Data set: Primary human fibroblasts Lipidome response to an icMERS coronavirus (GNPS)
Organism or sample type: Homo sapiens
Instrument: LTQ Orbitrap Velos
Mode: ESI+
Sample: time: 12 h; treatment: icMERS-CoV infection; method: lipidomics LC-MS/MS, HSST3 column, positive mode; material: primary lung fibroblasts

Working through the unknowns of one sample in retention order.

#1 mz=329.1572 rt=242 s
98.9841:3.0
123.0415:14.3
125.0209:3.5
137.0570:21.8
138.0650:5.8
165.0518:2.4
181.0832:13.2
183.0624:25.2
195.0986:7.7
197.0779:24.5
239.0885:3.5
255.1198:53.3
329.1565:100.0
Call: Candidate ion formulas, none certain: C14H26NaO7+ 0.11. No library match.

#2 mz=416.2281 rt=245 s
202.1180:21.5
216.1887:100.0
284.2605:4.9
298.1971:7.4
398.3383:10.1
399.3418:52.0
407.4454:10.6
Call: Ion formula C20H34NO8+; adduct and structure open. This scan alone may not settle the call.

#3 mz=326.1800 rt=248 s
133.0494:17.9 [C5H9O4+]
133.0857:100.0 [C6H13O3+]
177.0753:6.8 [C7H13O5+]
177.1116:15.4 [C8H17O4+]
221.1014:42.9 [C9H17O6+]
221.1379:12.9 [C10H21O5+]
309.1537:39.2 [C13H25O8+ (loss of NH3)]
326.1801:66.6 [C13H28NO8+ precursor]
Call: Tentatively 1,3,6,9,12,15,18-heptaoxacycloicosan-2-one, O=C1OCCOCCOCCOCCOCCOCCO1 (C13H24O8, [M+NH4]+). (p = 0.70).
Candidates for C13H24O8 [M+NH4]+, with the chance of each: 0.70 1,3,6,9,12,15,18-heptaoxacycloicosan-2-one, O=C1OCCOCCOCCOCCOCCOCCO1; 0.05 1,4,7,10,13,16-hexaoxacyclooctadecane-2-carboxylic acid, O=C(O)C1COCCOCCOCCOCCOCCO1; 0.25 not listed

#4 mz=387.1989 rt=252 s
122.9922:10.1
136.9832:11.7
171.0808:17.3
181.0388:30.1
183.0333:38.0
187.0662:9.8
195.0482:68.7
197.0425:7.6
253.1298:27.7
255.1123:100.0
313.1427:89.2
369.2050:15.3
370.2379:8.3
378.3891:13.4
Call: Best ion formula, uncertain: C17H32NaO8+. This scan alone may not settle the call.

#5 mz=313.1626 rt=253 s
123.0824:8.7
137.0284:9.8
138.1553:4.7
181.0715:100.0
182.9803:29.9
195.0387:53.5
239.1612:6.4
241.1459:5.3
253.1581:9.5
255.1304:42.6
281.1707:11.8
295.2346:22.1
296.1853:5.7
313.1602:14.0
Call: Best ion formula, uncertain: C14H26NaO6+. This scan alone may not settle the call.

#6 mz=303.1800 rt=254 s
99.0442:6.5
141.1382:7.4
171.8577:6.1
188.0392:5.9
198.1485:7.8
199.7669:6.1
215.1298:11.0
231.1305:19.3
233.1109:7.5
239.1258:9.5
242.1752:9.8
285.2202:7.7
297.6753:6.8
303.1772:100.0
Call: Best ion formula, uncertain: C15H27O6+. This ion alone may not settle the call.

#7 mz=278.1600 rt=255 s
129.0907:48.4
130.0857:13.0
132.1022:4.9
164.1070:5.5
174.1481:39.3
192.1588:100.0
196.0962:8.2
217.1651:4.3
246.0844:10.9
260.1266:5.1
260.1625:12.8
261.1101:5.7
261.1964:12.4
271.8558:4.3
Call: Losses from the precursor: C3H2O3 to 192.1588. Candidate ion formulas, none certain: C12H24NO6+ 0.59. Under C12H24NO6+: main product ions: 196.0962 C10H14NO3+, 192.1588 C9H22NO3+, 174.1481 C9H20NO2+, 164.1070 C10H14NO+, 132.1022 C6H14NO2+, 130.0857 C6H12NO2+, 129.0907 C7H13O2+. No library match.

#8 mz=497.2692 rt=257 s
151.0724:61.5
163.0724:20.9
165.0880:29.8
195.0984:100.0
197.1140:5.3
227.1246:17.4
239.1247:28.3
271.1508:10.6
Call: Candidate ion formulas, none certain: C24H42NaO9+ 0.20. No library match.

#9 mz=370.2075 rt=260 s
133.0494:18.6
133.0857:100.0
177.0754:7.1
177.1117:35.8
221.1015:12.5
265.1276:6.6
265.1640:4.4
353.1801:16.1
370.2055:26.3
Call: Losses from the precursor: NH3 to 353.1801. Candidate ion formulas, none certain: C15H32NO9+ 0.57. Top candidate: [M+NH4]+ of C15H28O9. Under C15H32NO9+: fragment formulas: 353.1801 C15H29O9+, 265.1640 C12H25O6+, 265.1276 C11H21O7+, 221.1015 C9H17O6+, 177.1117 C8H17O4+, 177.0754 C7H13O5+, 133.0857 C6H13O3+, 133.0494 C5H9O4+. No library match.

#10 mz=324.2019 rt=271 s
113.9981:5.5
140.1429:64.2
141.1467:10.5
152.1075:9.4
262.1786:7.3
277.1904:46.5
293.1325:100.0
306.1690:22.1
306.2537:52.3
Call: By mass alone: 152.1075 C9H14NO+, 140.1429 C9H18N+. No confident formula. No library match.

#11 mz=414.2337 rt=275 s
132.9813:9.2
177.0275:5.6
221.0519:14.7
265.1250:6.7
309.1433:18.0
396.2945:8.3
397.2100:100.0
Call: No confident formula. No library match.

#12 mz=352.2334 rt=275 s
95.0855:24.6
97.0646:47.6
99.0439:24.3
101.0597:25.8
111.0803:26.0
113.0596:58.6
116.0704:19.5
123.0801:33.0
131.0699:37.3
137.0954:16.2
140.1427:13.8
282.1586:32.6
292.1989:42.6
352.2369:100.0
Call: By mass alone: 140.1427 C9H18N+, 116.0704 C5H10NO2+, 95.0855 C7H11+. No confident formula. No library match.

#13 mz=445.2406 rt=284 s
123.0413:24.9 [C5H8NaO2+]
137.0569:22.8 [C6H10NaO2+]
139.0725:15.9 [C6H12NaO2+]
181.0830:86.6 [C8H14NaO3+]
183.0622:33.6 [C7H12NaO4+]
195.0984:100.0 [C9H16NaO3+]
237.1452:24.9 [C12H22NaO3+]
239.1247:46.7 [C11H20NaO4+]
253.1404:81.4 [C12H22NaO4+]
297.1663:15.6 [C14H26NaO5+]
311.1819:16.3 [C15H28NaO5+]
313.1612:50.9 [C14H26NaO6+]
371.2032:43.0
445.2391:46.8 [C20H38NaO9+ precursor]
Call: Best ion formula, uncertain: C20H38NaO9+. (p = 0.69)

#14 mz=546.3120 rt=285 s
117.0908:5.1 [C6H13O2+]
131.0700:7.6 [C6H11O3+]
133.0493:14.7 [C5H9O4+]
133.0856:100.0 [C6H13O3+]
175.0955:5.2 [C8H15O4+]
177.1115:20.1 [C8H17O4+]
221.1010:6.9 [C9H17O6+]
546.3109:7.9 [C23H48NO13+ precursor]
Call: Ion C23H48NO13+, likely [M+NH4]+ of C23H44O13; structure open. (p = 0.83).
Candidates for C23H44O13 [M+NH4]+, with the chance of each: 0.09 C=COCCOCCOCCOCCOCCOCCOCCOCCOCCOCCOC(=O)O (in silico); 0.04 O=CCOCCOCCOCCOCCOCCOCCOCCOCCOCCOCCC(=O)O; 0.03 CC(=O)OCCOCCOCCOCCOCCOCCOCCOCCOCCOCCC(=O)O; 0.03 C=COC(=O)OCCOCCOCCOCCOCCOCCOCCOCCOCCOCCO (in silico); 0.81 not listed

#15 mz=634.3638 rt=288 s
113.0597:4.1 [C6H9O2+]
115.0752:4.2 [C6H11O2+]
117.0907:5.4 [C6H13O2+]
131.0698:10.9 [C6H11O3+]
133.0493:13.7 [C5H9O4+]
133.0856:100.0 [C6H13O3+]
175.0958:4.9 [C8H15O4+]
177.1115:16.7 [C8H17O4+]
221.1011:4.9 [C9H17O6+]
634.3648:4.8 [C27H56NO15+ precursor]
Call: Ion C27H56NO15+, likely [M+NH4]+ of C27H52O15; structure open. (p = 0.88).
Candidates for C27H52O15 [M+NH4]+, with the chance of each: 0.09 C=COCCOCCOCCOCCOCCOCCOCCOCCOCCOCCOCCOCCOC(=O)O (in silico); 0.03 CC(=O)OCCOCCOCCOCCOCCOCCOCCOCCOCCOCCOCCOCCC(=O)O; 0.03 C=COC(=O)OCCOCCOCCOCCOCCOCCOCCOCCOCCOCCOCCOCCO (in silico); 0.85 not listed

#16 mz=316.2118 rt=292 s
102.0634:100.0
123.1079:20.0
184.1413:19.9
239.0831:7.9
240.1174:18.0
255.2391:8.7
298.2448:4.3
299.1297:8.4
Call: Ion formula C16H30NO5+; adduct and structure open. This scan alone may not settle the call. Some main peaks are unassigned, so the spectrum may be mixed.

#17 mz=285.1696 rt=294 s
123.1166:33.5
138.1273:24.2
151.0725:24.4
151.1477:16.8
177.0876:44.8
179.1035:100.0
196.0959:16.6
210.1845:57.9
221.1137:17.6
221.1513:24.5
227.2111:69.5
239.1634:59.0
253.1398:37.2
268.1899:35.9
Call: Losses from the precursor: CH2O2 to 239.1634, C6H10O5 to 123.1166. By mass alone: 151.1477 C11H19+, 138.1273 C9H16N+, 123.1166 C9H15+. No confident formula. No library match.

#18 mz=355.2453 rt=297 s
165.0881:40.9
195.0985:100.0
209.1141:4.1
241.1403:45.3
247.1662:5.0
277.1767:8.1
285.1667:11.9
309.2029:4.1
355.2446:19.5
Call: Candidate ion formulas, none certain: C18H36NaO5+ 0.11. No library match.

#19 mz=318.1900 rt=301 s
99.0438:4.8 [C5H7O2+]
102.0911:100.0
103.0944:42.9
104.0947:7.6
115.0385:4.8 [C5H7O3+]
123.1166:33.2 [C9H15+]
124.1199:22.8
125.1230:6.7
128.1066:4.2
176.0912:6.3 [C7H14NO4+]
177.0950:4.8
216.1225:7.5 [C10H18NO4+]
217.1255:12.0
218.1274:9.5
Call: Ion formula C15H28NO6+; adduct and structure open. This scan alone may not settle the call. (p = 0.92)

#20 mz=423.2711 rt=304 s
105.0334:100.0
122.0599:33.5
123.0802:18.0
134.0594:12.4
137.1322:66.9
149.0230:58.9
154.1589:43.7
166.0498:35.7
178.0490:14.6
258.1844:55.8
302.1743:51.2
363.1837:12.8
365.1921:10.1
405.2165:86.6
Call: By mass alone: 154.1589 C10H20N+, 137.1322 C10H17+. No confident formula. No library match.

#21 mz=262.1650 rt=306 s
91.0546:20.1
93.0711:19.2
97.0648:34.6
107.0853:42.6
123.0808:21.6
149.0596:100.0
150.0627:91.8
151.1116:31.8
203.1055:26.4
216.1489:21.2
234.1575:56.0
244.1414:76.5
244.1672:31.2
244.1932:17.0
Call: No confident formula. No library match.

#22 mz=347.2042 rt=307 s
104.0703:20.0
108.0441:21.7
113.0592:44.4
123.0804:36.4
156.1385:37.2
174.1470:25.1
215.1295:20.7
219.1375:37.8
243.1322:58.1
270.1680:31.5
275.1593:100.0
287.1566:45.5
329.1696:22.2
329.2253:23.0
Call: By mass alone: 104.0703 C4H10NO2+. No confident formula. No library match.

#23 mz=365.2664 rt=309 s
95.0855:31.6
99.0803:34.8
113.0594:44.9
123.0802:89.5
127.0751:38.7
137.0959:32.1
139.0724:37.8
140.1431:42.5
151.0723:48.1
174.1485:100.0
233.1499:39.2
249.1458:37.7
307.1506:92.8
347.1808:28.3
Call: By mass alone: 140.1431 C9H18N+, 95.0855 C7H11+. No confident formula. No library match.

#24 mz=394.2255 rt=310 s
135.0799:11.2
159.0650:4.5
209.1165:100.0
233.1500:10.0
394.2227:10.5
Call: No confident formula. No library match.

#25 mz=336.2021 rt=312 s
95.0855:12.7 [C7H11+]
97.0646:17.1 [C6H9O+]
99.0443:12.4 [C5H7O2+]
113.0593:13.6 [C6H9O2+]
123.0798:21.2 [C8H11O+]
123.1162:13.1 [C9H15+]
136.0519:100.0 [C8H8O2+•]
138.0909:11.4
140.1435:15.5
156.1377:15.5 [C9H18NO+]
164.1059:16.2 [C10H14NO+]
244.2263:13.0
318.2061:27.9
319.1829:31.2
Call: Best ion formula, uncertain: C15H30NO7+. The call may need more than this one scan. (p = 0.61)

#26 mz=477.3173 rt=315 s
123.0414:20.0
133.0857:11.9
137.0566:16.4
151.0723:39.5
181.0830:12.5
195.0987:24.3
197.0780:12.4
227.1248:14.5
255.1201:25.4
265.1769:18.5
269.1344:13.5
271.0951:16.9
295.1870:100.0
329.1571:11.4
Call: Candidate ion formulas, none certain: C26H46NaO6+ 0.16. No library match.

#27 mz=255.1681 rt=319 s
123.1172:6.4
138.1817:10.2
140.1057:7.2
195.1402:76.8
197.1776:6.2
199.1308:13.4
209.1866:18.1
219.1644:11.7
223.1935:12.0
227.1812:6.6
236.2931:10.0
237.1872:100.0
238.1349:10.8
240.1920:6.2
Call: Best ion formula, uncertain: C13H23N2O3+. This scan alone may not settle the call. Some main peaks are unassigned, so the spectrum may be mixed.

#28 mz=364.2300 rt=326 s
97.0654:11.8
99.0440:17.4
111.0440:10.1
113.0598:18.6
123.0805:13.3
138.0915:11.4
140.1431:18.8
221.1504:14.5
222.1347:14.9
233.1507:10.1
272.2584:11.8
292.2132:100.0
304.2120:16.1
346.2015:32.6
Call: By mass alone: 140.1431 C9H18N+, 97.0654 C6H9O+. No confident formula. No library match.

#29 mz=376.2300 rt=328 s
97.0647:28.8 [C6H9O+]
99.0438:31.9 [C5H7O2+]
101.0595:14.0 [C5H9O2+]
103.0391:8.0 [C4H7O3+]
111.0802:9.1 [C7H11O+]
113.0594:16.2 [C6H9O2+]
115.0751:10.5 [C6H11O2+]
121.0642:8.6 [C8H9O+]
123.0802:11.6 [C8H11O+]
135.0801:10.2 [C9H11O+]
137.0959:7.0 [C9H13O+]
165.0901:10.5 [C10H13O2+]
191.1058:80.5 [C12H15O2+]
209.1166:100.0
Call: Best ion formula, uncertain: C18H34NO7+. This scan alone may not settle the call. (p = 0.88)
